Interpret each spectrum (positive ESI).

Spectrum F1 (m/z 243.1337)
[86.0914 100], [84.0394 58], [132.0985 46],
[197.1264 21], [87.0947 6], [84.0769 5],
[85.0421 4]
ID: Tentative composition C11H19N2O4+. This scan alone may not settle the call. Some main peaks are unassigned, so the spectrum may be mixed. Elutes at 198 s.

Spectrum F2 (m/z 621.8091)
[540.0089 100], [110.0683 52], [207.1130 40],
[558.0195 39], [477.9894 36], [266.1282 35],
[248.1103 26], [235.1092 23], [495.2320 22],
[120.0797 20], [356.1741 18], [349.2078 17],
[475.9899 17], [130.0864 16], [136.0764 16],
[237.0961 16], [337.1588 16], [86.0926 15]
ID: Low-mass fragments fit 136.0764 C8H10NO+, 130.0864 C6H12NO2+. Possible markers: 136.0764 (tyrosine immonium). Elutes at 300 s.

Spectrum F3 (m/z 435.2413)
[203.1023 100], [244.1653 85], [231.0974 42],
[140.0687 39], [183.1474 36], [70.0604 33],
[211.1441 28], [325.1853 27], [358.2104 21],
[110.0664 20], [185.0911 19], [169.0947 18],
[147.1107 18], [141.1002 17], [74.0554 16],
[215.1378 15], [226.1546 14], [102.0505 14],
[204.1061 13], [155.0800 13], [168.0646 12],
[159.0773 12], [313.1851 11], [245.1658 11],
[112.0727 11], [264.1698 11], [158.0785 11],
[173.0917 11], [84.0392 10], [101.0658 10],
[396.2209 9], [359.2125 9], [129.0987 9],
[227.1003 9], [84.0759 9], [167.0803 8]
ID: Likely magnesium adduct ion: MgC15H38N3O8Na+. Elutes at 175 s.

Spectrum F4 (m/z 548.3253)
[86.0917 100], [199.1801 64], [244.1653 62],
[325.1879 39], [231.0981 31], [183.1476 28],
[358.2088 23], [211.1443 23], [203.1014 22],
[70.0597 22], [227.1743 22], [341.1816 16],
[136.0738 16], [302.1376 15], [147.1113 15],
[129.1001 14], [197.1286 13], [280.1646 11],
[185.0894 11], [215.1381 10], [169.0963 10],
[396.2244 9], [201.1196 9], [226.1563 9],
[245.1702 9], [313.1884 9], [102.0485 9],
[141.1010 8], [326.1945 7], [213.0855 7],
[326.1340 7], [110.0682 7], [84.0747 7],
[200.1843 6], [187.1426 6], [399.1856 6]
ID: Tentative composition C27H50NO8S+. The call may need more than this one scan. Some main peaks are unassigned, so the spectrum may be mixed. Elutes at 223 s.

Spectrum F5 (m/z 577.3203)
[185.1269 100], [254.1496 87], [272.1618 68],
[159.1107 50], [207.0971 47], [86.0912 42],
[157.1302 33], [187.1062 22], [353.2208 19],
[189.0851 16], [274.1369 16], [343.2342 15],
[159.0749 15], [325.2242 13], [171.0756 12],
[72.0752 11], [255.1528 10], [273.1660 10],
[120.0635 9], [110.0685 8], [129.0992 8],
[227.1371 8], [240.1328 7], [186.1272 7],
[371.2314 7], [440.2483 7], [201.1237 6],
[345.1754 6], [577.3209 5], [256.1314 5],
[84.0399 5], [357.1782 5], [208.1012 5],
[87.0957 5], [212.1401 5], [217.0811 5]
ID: Ion C24H45N6O10+, likely [M+H]+ of C24H44N6O10; structure open. Likely class: Polypeptides. Elutes at 181 s.
Assigned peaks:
- 577.3209 C24H45N6O10+ precursor
- 440.2483 C19H38NO10+ loss of C5H7N5
- 371.2314 C22H31N2O3+
- 353.2208 C22H29N2O2+
- 343.2342 C16H31N4O4+
- 325.2242 C16H29N4O3+
- 274.1369 C6H20N5O7+
- 254.1496 C12H20N3O3+
- 217.0811 C8H13N2O5+
- 212.1401 C10H18N3O2+
- 207.0971 C7H15N2O5+
- 201.1237 C9H17N2O3+
- 186.1272 C13H16N+
- 171.0756 C7H11N2O3+

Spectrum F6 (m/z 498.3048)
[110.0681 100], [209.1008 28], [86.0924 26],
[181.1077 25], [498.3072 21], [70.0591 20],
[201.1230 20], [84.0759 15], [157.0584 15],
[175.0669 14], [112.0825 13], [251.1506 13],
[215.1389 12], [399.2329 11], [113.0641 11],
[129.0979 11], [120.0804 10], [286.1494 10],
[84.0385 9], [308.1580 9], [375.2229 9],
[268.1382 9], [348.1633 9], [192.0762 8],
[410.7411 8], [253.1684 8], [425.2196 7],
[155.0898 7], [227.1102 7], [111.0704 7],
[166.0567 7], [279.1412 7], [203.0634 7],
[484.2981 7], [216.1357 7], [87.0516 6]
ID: Composition C22H40N7O6+; not identified further. This scan alone may not settle the call. Elutes at 208 s.

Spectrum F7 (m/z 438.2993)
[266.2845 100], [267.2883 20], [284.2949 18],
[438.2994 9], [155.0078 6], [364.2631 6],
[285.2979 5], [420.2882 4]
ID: Tentatively the lipid LPE O-16:1 (C21H44NO6P, [M+H]+). Another ion of the same compound would help confirm this. Elutes at 475 s.
Assigned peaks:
- 438.2994 C21H45NO6P+ precursor
- 284.2949 C18H38NO+ loss of C3H7O5P
- 266.2845 C18H36N+ loss of C3H9O6P

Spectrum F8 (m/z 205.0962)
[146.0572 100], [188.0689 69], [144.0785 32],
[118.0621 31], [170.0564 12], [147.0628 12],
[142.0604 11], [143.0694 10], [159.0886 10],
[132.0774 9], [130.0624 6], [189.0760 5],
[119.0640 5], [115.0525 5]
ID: Precursor loses NH3 to 188.0689. Formula candidates: C9H14N2NaO2+, score 0.13. Elutes at 90 s.

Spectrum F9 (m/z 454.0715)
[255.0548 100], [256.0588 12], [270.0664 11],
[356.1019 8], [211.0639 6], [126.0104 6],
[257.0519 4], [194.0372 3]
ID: Tentative composition C13H20N5O9S2+. Elutes at 91 s.
Candidates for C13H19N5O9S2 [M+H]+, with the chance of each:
- 0.49 SQ 26, CC(NS(=O)(=O)O)C(NC(=O)C(=NOC(C)(C)C(=O)O)c1csc(N)n1)C(=O)O
- 0.51 not listed
Assigned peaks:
- 356.1019 C13H18N5O5S+ loss of H2O4S
- 270.0664 C9H12N5O3S+ loss of C4H8O6S
- 255.0548 C9H11N4O3S+ loss of C4H9NO6S

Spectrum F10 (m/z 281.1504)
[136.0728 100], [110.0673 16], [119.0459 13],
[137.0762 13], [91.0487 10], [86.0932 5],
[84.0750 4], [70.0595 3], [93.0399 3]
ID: Ion C14H21N2O4+, likely [M+H]+ of C14H20N2O4; structure open. Likely class: Carboxylic acids and derivatives. This scan alone may not settle the call. Elutes at 82 s.
Candidates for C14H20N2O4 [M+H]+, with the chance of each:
- 0.22 Tyrosyl-Valine, CC(C)C(NC(=O)C(N)Cc1ccc(O)cc1)C(=O)O
- 0.78 not listed
Assigned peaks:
- 119.0459 C3H7N2O3+ loss of C11H14O

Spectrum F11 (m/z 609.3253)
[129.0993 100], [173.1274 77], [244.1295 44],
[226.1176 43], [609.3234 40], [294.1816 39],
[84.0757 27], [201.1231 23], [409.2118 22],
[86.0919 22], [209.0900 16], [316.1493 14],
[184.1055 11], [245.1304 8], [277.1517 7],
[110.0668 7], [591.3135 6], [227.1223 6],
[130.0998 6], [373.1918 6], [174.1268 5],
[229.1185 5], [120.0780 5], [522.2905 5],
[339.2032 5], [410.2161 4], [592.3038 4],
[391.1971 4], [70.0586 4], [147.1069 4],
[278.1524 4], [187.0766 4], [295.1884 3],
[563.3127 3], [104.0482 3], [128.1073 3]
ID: Ion C28H45N6O9+, likely [M+H]+ of C28H44N6O9; structure open. Elutes at 199 s.
Candidates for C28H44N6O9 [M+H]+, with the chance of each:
- 0.07 CC(C)CC(NC(=O)C(N)CO)C(=O)NC(CC(=O)O)C(=O)NC(CCCCN)C(=O)NC(Cc1ccccc1)C(=O)O (in silico)
- 0.06 CCC(C)C(NC(=O)C(N)CO)C(=O)NC(CC(=O)O)C(=O)NC(CCCCN)C(=O)NC(Cc1ccccc1)C(=O)O (in silico)
- 0.87 not listed
Assigned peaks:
- 609.3234 C28H45N6O9+ precursor
- 591.3135 C28H43N6O8+ loss of H2O
- 522.2905 C25H40N5O7+ loss of C3H5NO2
- 373.1918 C12H29N4O9+
- 339.2032 C16H27N4O4+
- 294.1816 C15H24N3O3+
- 277.1517 C10H21N4O5+
- 244.1295 C10H18N3O4+
- 229.1185 C10H17N2O4+
- 226.1176 C8H14N6O2+•
- 201.1231 C9H17N2O3+

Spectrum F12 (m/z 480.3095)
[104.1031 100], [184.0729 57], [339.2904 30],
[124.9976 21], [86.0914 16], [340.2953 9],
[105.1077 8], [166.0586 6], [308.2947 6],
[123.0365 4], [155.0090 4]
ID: Composition C23H47NO7P+; not identified further. This scan alone may not settle the call. Some main peaks are unassigned, so the spectrum may be mixed. Elutes at 476 s.

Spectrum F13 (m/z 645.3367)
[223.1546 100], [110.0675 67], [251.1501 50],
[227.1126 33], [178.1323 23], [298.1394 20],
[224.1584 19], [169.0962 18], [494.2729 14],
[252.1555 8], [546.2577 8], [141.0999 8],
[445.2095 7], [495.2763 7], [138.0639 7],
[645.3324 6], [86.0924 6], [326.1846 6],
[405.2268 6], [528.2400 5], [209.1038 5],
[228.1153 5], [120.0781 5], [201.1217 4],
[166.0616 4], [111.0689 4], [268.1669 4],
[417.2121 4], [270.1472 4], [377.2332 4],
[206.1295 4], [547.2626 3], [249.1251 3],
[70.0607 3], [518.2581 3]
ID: Tentative composition C30H45N8O8+. Elutes at 229 s.
Assigned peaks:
- 645.3324 C30H45N8O8+ precursor
- 546.2577 C26H36N5O8+ loss of C4H9N3
- 445.2095 C22H29N4O6+
- 298.1394 C13H20N3O5+
- 227.1126 C8H19O7+
- 209.1038 C9H13N4O2+
- 169.0962 C6H11N5O+•
- 166.0616 C7H8N3O2+

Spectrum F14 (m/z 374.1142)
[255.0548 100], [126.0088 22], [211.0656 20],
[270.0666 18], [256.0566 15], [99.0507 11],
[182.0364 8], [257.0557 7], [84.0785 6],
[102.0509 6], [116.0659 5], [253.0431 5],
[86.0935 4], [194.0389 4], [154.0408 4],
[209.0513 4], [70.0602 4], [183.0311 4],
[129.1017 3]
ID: Tentatively CC(N)C(NC(=O)C(=NOC(C)(C)C(=O)O)c1csc(N)n1)C(=O)O (C13H19N5O6S, [M+H]+). Likely class: Carboxylic acids and derivatives. Elutes at 91 s.
Candidates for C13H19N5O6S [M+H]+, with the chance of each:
- 0.65 CC(N)C(NC(=O)C(=NOC(C)(C)C(=O)O)c1csc(N)n1)C(=O)O
- 0.35 not listed
Assigned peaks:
- 270.0666 C9H12N5O3S+ loss of C4H8O3
- 257.0557 C5H13N4O6S+ loss of C8H7N
- 255.0548 C9H11N4O3S+ loss of C4H9NO3
- 211.0656 C8H11N4OS+ loss of C5H9NO5
- 194.0389 C8H8N3OS+ loss of C5H12N2O5

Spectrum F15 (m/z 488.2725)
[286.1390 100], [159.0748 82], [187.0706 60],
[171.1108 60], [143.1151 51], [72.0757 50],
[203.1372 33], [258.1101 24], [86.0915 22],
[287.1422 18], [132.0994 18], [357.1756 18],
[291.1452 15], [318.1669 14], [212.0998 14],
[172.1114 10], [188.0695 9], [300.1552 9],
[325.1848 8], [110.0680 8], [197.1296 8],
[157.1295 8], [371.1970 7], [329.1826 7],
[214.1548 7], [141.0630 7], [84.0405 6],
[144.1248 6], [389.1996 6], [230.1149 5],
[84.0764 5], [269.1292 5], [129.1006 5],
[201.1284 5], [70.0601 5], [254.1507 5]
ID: Tentative composition C21H38N5O8+. Elutes at 195 s.
Assigned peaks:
- 357.1756 C15H25N4O6+ loss of C6H13NO2
- 329.1826 C14H25N4O5+ loss of C7H13NO3
- 325.1848 C14H29O8+ loss of C7H9N5
- 318.1669 C13H24N3O6+ loss of C8H14N2O2
- 300.1552 C13H22N3O5+ loss of C8H16N2O3
- 291.1452 C13H23O7+ loss of C8H15N5O
- 286.1390 C12H20N3O5+
- 254.1507 C12H20N3O3+
- 214.1548 C10H20N3O2+
- 201.1284 C14H17O+
- 187.0706 C7H11N2O4+
- 144.1248 C5H14N5+

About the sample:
Sample origin: Homo sapiens
MS platform: maXis
Preparation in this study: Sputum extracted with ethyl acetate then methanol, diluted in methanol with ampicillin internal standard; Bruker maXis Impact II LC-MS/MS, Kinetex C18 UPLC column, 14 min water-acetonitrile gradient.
Material: sputum
Clinical group: cystic fibrosis
Extract: ethyl acetate and methanol
Method: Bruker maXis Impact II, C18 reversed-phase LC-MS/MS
Project: Longitudinal CF Sputum Samples
Tags: Cystic Fibrosis
